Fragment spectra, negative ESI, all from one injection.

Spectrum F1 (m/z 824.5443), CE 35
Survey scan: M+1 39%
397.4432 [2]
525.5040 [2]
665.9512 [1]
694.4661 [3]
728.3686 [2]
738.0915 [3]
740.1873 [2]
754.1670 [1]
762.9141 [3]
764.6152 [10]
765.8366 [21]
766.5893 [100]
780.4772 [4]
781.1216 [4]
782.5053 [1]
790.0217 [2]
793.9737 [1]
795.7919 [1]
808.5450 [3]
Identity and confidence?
Tentative composition C45H79NO10P-. Some main peaks are unassigned, so the spectrum may be mixed. tR 4846 s.

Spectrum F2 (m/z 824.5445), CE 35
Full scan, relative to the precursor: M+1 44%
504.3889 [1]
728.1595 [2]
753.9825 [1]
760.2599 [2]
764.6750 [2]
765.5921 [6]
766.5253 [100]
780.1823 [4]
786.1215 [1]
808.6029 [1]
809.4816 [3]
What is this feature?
Tentative composition C45H79NO10P-. Some main peaks are unassigned, so the spectrum may be mixed. tR 4843 s.

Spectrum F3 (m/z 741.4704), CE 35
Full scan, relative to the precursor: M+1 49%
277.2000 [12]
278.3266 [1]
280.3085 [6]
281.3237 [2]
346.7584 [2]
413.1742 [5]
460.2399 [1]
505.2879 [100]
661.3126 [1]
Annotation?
Not annotated. tR 4844 s.

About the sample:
Listed for the study as a whole: Petroselinum crispum, blank sample
Instrument: LTQ-FT (Thermo Fisher Scientific)
Sample: cultivar: Paramount; treatment: greenhouse grown, 34S labeled; tissue: shoot; organism: Petroselinum crispum
Dataset: LC-MS analysis of parsley
Accession: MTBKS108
